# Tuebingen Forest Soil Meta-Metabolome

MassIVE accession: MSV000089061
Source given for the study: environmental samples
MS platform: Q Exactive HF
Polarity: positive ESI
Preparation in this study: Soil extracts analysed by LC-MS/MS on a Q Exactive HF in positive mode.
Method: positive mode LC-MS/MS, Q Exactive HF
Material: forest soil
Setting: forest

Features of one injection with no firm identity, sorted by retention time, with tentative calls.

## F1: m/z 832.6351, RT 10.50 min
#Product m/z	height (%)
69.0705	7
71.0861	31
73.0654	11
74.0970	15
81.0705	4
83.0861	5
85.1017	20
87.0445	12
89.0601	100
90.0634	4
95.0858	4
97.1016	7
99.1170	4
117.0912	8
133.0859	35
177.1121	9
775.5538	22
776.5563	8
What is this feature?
Tentatively CCCCCCCCCCCCCCCCOCCOCCOCCOCCOCCOCCOCCOCCOCCOCCOCCOCCOCCO or a related isomer (C42H86O14, [M+NH4]+). Class: Organooxygen compounds.
Fragment ions: m/z 69.0705 C5H9+; m/z 71.0861 C5H11+; m/z 73.0654 C4H9O+; m/z 83.0861 C6H11+; m/z 85.1017 C6H13+; m/z 87.0445 C4H7O2+; m/z 89.0601 C4H9O2+; m/z 97.1016 C7H13+; m/z 117.0912 C6H13O2+; m/z 177.1121 C8H17O4+
Possible structures for C42H86O14 [M+NH4]+ (probability): CCCCCCCCCCCCCCCCOCCOCCOCCOCCOCCOCCOCCOCCOCCOCCOCCOCCOCCO, p=55%; none of these, p=45%

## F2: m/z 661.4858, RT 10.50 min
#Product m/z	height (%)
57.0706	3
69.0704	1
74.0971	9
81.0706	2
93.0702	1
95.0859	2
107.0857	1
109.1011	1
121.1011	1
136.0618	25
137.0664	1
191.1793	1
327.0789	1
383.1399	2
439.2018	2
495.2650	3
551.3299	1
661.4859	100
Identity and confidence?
The ion is C34H70NaO10+. Another ion of the same compound would help confirm this.

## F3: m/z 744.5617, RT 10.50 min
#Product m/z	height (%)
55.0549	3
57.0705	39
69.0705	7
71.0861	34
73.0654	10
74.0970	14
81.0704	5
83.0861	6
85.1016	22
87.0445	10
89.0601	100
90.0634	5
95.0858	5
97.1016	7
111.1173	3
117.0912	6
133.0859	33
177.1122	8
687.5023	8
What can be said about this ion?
Ion formula probably C41H78NO10+.
Fragment ions: m/z 57.0705 C4H9+; m/z 69.0705 C5H9+; m/z 71.0861 C5H11+; m/z 73.0654 C4H9O+; m/z 81.0704 C6H9+; m/z 83.0861 C6H11+; m/z 85.1016 C6H13+; m/z 87.0445 C4H7O2+; m/z 95.0858 C7H11+; m/z 97.1016 C7H13+; m/z 117.0912 C6H13O2+

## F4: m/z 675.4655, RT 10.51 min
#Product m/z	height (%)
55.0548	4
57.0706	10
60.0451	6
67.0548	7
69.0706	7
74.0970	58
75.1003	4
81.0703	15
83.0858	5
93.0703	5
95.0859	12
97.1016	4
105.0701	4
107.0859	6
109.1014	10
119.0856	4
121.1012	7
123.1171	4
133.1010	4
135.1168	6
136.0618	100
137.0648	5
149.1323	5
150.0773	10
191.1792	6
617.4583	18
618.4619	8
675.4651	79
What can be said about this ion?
Ion formula probably C34H68NaO11+. Another ion of the same compound would help confirm this. Some main peaks are unassigned, so the spectrum may be mixed.

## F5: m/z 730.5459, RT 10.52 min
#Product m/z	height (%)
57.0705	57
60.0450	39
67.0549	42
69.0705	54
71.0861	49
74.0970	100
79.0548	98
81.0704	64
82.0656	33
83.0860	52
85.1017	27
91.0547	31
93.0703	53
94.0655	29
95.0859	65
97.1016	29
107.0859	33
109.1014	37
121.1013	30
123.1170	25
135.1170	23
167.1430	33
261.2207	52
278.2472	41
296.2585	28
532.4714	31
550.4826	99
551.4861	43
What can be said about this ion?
Mass differences fit C6H12O6 to 550.4826. Small ions: 167.1430 C11H19O+, 109.1014 C8H13+, 107.0859 C8H11+, 97.1016 C7H13+, 95.0859 C7H11+, 94.0655 C6H8N+, 93.0703 C7H9+, 91.0547 C7H7+, 85.1017 C6H13+, 83.0860 C6H11+, 82.0656 C5H8N+, 79.0548 C6H7+.

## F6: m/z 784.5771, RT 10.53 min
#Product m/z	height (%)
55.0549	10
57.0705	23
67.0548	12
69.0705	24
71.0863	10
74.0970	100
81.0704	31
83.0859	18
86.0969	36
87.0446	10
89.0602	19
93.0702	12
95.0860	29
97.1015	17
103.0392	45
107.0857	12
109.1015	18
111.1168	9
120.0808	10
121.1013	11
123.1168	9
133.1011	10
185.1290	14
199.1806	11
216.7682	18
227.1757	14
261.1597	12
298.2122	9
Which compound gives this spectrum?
The ion is C40H82NO13+. A better scan would help confirm this.
Fragment ions: m/z 55.0549 C4H7+; m/z 57.0705 C4H9+; m/z 67.0548 C5H7+; m/z 69.0705 C5H9+; m/z 71.0863 C5H11+; m/z 81.0704 C6H9+; m/z 83.0859 C6H11+; m/z 87.0446 C4H7O2+; m/z 89.0602 C4H9O2+; m/z 93.0702 C7H9+; m/z 95.0860 C7H11+; m/z 97.1015 C7H13+; m/z 103.0392 C4H7O3+; m/z 107.0857 C8H11+; m/z 109.1015 C8H13+; m/z 111.1168 C8H15+

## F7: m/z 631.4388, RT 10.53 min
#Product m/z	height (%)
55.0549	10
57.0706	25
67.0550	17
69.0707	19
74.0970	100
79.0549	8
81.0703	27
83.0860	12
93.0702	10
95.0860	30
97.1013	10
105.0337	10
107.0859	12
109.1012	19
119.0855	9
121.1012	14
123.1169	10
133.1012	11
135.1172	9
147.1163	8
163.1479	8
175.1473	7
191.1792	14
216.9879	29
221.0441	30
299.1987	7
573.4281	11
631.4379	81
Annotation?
Ion formula probably C32H64NaO10+. Another ion of the same compound would help confirm this.
Fragment ions: m/z 55.0549 C4H7+; m/z 57.0706 C4H9+; m/z 67.0550 C5H7+; m/z 69.0707 C5H9+; m/z 79.0549 C6H7+; m/z 81.0703 C6H9+; m/z 83.0860 C6H11+; m/z 93.0702 C7H9+; m/z 95.0860 C7H11+; m/z 97.1013 C7H13+; m/z 105.0337 C7H5O+; m/z 107.0859 C8H11+; m/z 109.1012 C8H13+; m/z 119.0855 C9H11+; m/z 163.1479 C12H19+; m/z 191.1792 C14H23+; m/z 631.4379 precursor

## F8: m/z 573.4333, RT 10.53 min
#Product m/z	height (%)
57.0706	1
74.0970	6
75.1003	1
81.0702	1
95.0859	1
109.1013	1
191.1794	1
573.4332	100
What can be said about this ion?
The ion is C30H62NaO8+. Another ion of the same compound would help confirm this.

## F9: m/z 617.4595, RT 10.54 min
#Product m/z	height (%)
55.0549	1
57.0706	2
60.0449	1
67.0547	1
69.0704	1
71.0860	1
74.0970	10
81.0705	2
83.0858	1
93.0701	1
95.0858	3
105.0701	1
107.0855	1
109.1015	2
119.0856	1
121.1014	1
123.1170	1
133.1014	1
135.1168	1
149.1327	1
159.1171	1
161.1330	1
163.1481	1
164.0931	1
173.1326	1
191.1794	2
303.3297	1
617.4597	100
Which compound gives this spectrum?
Likely formula C32H66O9 ([M+Na]+, ion C32H66NaO9+). Another ion of the same compound would help confirm this.
Fragment ions: m/z 55.0549 C4H7+; m/z 57.0706 C4H9+; m/z 67.0547 C5H7+; m/z 69.0704 C5H9+; m/z 71.0860 C5H11+; m/z 81.0705 C6H9+; m/z 83.0858 C6H11+; m/z 93.0701 C7H9+; m/z 95.0858 C7H11+; m/z 105.0701 C8H9+; m/z 107.0855 C8H11+; m/z 109.1015 C8H13+; m/z 119.0856 C9H11+; m/z 149.1327 C11H17+; m/z 161.1330 C12H17+; m/z 163.1481 C12H19+; m/z 173.1326 C13H17+; m/z 191.1794 C14H23+; m/z 617.4597 precursor

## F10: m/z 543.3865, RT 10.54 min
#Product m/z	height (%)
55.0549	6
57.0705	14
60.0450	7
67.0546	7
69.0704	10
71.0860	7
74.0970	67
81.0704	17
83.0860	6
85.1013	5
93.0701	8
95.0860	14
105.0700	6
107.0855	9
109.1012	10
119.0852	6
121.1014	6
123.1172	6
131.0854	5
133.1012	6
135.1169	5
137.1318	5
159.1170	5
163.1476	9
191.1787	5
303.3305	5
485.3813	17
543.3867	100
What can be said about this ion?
Small ions: 119.0852 C9H11+, 109.1012 C8H13+, 107.0855 C8H11+, 105.0700 C8H9+, 95.0860 C7H11+, 93.0701 C7H9+, 85.1013 C6H13+, 83.0860 C6H11+, 81.0704 C6H9+, 71.0860 C5H11+, 69.0704 C5H9+, 67.0546 C5H7+.

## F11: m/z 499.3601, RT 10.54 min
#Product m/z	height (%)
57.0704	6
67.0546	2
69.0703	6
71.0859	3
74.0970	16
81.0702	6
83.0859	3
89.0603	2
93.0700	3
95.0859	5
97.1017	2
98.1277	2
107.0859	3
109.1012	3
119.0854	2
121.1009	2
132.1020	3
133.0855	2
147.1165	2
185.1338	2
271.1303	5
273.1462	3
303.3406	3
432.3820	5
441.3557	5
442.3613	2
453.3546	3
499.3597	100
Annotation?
Mass differences fit CH2O2 to 453.3546. Small ions: 132.1020 C6H14NO2+, 119.0854 C9H11+, 109.1012 C8H13+, 107.0859 C8H11+, 97.1017 C7H13+, 95.0859 C7H11+, 93.0700 C7H9+, 83.0859 C6H11+, 81.0702 C6H9+, 71.0859 C5H11+, 69.0703 C5H9+, 67.0546 C5H7+, 57.0704 C4H9+.

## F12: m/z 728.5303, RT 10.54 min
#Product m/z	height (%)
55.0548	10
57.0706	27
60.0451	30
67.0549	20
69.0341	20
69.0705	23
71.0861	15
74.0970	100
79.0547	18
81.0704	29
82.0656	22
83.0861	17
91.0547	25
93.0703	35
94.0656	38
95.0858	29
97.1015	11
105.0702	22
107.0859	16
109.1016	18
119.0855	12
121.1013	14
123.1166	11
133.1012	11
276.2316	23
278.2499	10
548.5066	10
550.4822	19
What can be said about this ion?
Small ions: 119.0855 C9H11+, 109.1016 C8H13+, 107.0859 C8H11+, 105.0702 C8H9+, 97.1015 C7H13+, 95.0858 C7H11+, 94.0656 C6H8N+, 93.0703 C7H9+, 91.0547 C7H7+, 83.0861 C6H11+, 82.0656 C5H8N+, 81.0704 C6H9+, 79.0547 C6H7+.

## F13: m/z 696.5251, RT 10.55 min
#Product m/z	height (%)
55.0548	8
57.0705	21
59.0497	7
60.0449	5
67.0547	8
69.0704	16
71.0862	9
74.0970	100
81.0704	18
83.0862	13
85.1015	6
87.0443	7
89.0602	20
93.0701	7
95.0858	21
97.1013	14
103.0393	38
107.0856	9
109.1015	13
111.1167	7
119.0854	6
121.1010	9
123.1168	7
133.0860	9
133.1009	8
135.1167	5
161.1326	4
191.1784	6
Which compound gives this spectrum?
Ion formula probably C36H74NO11+. Class: Fatty Acyls. A better scan would help confirm this.
Fragment ions: m/z 55.0548 C4H7+; m/z 57.0705 C4H9+; m/z 59.0497 C3H7O+; m/z 67.0547 C5H7+; m/z 69.0704 C5H9+; m/z 71.0862 C5H11+; m/z 81.0704 C6H9+; m/z 83.0862 C6H11+; m/z 85.1015 C6H13+; m/z 87.0443 C4H7O2+; m/z 89.0602 C4H9O2+; m/z 93.0701 C7H9+; m/z 95.0858 C7H11+; m/z 97.1013 C7H13+; m/z 103.0393 C4H7O3+; m/z 107.0856 C8H11+; m/z 109.1015 C8H13+; m/z 111.1167 C8H15+; m/z 119.0854 C9H11+; m/z 161.1326 C12H17+

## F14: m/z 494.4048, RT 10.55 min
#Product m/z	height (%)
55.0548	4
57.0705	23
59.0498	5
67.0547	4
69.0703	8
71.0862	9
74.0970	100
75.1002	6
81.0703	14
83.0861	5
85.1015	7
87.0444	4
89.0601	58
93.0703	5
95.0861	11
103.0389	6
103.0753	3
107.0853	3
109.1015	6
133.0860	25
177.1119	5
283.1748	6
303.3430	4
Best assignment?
Ion formula probably C26H56NO7+. Another ion of the same compound would help confirm this.
Fragment ions: m/z 55.0548 C4H7+; m/z 57.0705 C4H9+; m/z 59.0498 C3H7O+; m/z 67.0547 C5H7+; m/z 69.0703 C5H9+; m/z 71.0862 C5H11+; m/z 74.0970 C4H12N+; m/z 81.0703 C6H9+; m/z 83.0861 C6H11+; m/z 85.1015 C6H13+; m/z 87.0444 C4H7O2+; m/z 93.0703 C7H9+; m/z 95.0861 C7H11+; m/z 103.0389 C4H7O3+; m/z 109.1015 C8H13+; m/z 283.1748 C12H27O7+

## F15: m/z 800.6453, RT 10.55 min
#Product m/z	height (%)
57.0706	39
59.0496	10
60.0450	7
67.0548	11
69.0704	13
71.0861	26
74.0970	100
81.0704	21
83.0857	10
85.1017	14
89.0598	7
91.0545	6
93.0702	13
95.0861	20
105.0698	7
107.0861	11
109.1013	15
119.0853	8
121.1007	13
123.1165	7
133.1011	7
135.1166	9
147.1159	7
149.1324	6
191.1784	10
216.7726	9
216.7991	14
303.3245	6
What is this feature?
Ion formula probably C42H90NO12+. This spectrum alone may not be enough to confirm it.
Fragment ions: m/z 57.0706 C4H9+; m/z 59.0496 C3H7O+; m/z 67.0548 C5H7+; m/z 69.0704 C5H9+; m/z 71.0861 C5H11+; m/z 81.0704 C6H9+; m/z 83.0857 C6H11+; m/z 85.1017 C6H13+; m/z 91.0545 C7H7+; m/z 93.0702 C7H9+; m/z 95.0861 C7H11+; m/z 105.0698 C8H9+; m/z 107.0861 C8H11+; m/z 109.1013 C8H13+; m/z 119.0853 C9H11+; m/z 149.1324 C11H17+

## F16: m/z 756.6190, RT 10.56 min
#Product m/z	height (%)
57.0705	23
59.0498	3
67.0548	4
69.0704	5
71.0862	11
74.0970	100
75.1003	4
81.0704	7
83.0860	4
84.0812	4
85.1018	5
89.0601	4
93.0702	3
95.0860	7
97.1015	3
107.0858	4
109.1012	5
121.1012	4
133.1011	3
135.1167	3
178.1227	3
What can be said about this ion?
Ion formula probably C40H86NO11+. This spectrum alone may not be enough to confirm it.
Fragment ions: m/z 57.0705 C4H9+; m/z 69.0704 C5H9+; m/z 71.0862 C5H11+; m/z 81.0704 C6H9+; m/z 83.0860 C6H11+; m/z 85.1018 C6H13+; m/z 95.0860 C7H11+; m/z 107.0858 C8H11+; m/z 109.1012 C8H13+

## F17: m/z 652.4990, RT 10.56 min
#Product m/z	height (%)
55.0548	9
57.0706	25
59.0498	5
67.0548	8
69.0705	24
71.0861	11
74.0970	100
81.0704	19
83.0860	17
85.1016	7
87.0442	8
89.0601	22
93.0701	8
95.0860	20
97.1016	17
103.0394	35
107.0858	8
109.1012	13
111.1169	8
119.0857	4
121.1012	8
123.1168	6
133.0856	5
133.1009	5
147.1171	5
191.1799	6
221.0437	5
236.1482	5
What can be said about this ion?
The ion is C34H70NO10+. Class: Fatty Acyls. A better scan would help confirm this.
Fragment ions: m/z 55.0548 C4H7+; m/z 57.0706 C4H9+; m/z 59.0498 C3H7O+; m/z 67.0548 C5H7+; m/z 69.0705 C5H9+; m/z 71.0861 C5H11+; m/z 81.0704 C6H9+; m/z 83.0860 C6H11+; m/z 85.1016 C6H13+; m/z 87.0442 C4H7O2+; m/z 93.0701 C7H9+; m/z 95.0860 C7H11+; m/z 97.1016 C7H13+; m/z 103.0394 C4H7O3+; m/z 107.0858 C8H11+; m/z 109.1012 C8H13+; m/z 111.1169 C8H15+; m/z 119.0857 C9H11+; m/z 191.1799 C14H23+; m/z 221.0437 C11H9O5+

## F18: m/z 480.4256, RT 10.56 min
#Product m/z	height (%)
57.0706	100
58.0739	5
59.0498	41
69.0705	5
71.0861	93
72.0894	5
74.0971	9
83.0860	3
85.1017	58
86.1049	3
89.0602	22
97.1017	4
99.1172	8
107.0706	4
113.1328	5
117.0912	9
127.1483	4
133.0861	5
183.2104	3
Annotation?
Tentatively CCCCCCCCCCCCCOCC(C)OCC(C)OCC(C)OCCOCCO or a related isomer (C26H54O6, [M+NH4]+). Class: Organooxygen compounds.
Fragment ions: m/z 57.0706 C4H9+; m/z 59.0498 C3H7O+; m/z 69.0705 C5H9+; m/z 71.0861 C5H11+; m/z 85.1017 C6H13+; m/z 99.1172 C7H15+; m/z 113.1328 C8H17+; m/z 117.0912 C6H13O2+; m/z 127.1483 C9H19+
Possible structures for C26H54O6 [M+NH4]+ (probability): CCCCCCCCCCCCCOCC(C)OCC(C)OCC(C)OCCOCCO, p=35%; CCCCCCCCCCCCCCOCC(C)OCC(C)OCCOCCOCCO, p=5%; none of these, p=60%

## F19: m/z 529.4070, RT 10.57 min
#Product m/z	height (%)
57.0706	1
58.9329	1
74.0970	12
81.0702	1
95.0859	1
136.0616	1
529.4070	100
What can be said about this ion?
The ion is C28H58NaO7+. Another ion of the same compound would help confirm this.
